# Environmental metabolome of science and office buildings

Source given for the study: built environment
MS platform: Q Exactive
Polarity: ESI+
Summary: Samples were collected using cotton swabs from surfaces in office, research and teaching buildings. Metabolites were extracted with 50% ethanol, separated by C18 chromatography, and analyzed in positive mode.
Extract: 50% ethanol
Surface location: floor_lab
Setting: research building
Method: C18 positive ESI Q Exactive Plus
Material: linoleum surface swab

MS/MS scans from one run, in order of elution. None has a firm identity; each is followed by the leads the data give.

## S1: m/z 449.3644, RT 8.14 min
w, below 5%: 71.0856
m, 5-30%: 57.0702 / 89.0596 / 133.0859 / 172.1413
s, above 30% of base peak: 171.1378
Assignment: Small ions: 171.1378 C10H19O2+, 133.0859 C6H13O3+, 89.0596 C4H9O2+, 57.0702 C4H9+. Formula: undetermined. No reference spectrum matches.

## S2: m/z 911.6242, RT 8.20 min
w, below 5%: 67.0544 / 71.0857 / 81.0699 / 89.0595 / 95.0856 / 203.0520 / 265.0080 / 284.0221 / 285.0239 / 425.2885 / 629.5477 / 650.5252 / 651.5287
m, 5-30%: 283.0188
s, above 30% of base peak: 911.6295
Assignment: Tentative composition C45H92NaO16+. Another ion of the same compound would help confirm this.

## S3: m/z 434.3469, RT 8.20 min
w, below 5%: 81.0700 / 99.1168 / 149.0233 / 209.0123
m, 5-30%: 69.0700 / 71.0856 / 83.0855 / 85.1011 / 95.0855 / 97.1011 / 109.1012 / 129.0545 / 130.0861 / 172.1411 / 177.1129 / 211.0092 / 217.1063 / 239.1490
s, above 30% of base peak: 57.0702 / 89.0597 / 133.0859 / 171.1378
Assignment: Candidate ion formulas, none certain: C23H48NO6+ (89% of fragment height). Assuming C23H48NO6+: fragment formulas: 239.1490 C10H23O6+, 217.1063 C10H17O5+, 171.1378 C10H19O2+, 129.0545 C6H9O3+, 109.1012 C8H13+, 99.1168 C7H15+, 97.1011 C7H13+, 95.0855 C7H11+, 85.1011 C6H13+, 83.0855 C6H11+, 81.0700 C6H9+, 71.0856 C5H11+, 69.0700 C5H9+, 57.0702 C4H9+. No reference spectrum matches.

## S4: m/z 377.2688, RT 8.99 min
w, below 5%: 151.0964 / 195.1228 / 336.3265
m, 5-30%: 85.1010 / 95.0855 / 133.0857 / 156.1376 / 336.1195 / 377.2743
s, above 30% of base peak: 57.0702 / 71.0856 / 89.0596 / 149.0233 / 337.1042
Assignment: C23H37O4+; most likely C23H36O4 as [M+H]+. No structure assigned. Confidence 0.85.
Assigned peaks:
  57.0702: C4H9+
  71.0856: C5H11+
  85.1010: C6H13+
  95.0855: C7H11+
  149.0233: C8H5O3+
  151.0964: C6H15O4+

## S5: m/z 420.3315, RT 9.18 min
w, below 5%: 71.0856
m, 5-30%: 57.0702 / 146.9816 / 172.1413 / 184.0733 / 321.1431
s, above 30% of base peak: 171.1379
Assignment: Likely Triethylene glycol bis(2-ethylhexanoate), CCCCC(CC)C(=O)OCCOCCOCCOC(=O)C(CC)CCCC or a close isomer (C22H42O6, [M+NH4]+). Confidence 0.71.
Chance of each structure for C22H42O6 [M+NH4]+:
  37% Triethylene glycol bis(2-ethylhexanoate), CCCCC(CC)C(=O)OCCOCCOCCOC(=O)C(CC)CCCC
  63% not listed
Assigned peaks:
  57.0702: C4H9+
  71.0856: C5H11+
  171.1379: C10H19O2+

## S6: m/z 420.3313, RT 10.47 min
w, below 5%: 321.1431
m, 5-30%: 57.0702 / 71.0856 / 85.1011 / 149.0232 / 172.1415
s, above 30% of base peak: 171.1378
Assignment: Likely Triethylene glycol bis(2-ethylhexanoate), CCCCC(CC)C(=O)OCCOCCOCCOC(=O)C(CC)CCCC or a close isomer (C22H42O6, [M+NH4]+). Confidence 0.71.
Chance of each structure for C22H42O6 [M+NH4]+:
  37% Triethylene glycol bis(2-ethylhexanoate), CCCCC(CC)C(=O)OCCOCCOCCOC(=O)C(CC)CCCC
  63% not listed
Assigned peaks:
  57.0702: C4H9+
  71.0856: C5H11+
  85.1011: C6H13+
  171.1378: C10H19O2+

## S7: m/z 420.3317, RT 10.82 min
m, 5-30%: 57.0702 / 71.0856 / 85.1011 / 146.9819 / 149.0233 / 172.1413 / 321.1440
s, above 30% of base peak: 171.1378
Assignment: Tentatively Triethylene glycol bis(2-ethylhexanoate), CCCCC(CC)C(=O)OCCOCCOCCOC(=O)C(CC)CCCC or a related isomer (C22H42O6, [M+NH4]+). Confidence 0.70.
Chance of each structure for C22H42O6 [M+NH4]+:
  37% Triethylene glycol bis(2-ethylhexanoate), CCCCC(CC)C(=O)OCCOCCOCCOC(=O)C(CC)CCCC
  63% not listed
Assigned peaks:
  57.0702: C4H9+
  71.0856: C5H11+
  85.1011: C6H13+
  171.1378: C10H19O2+
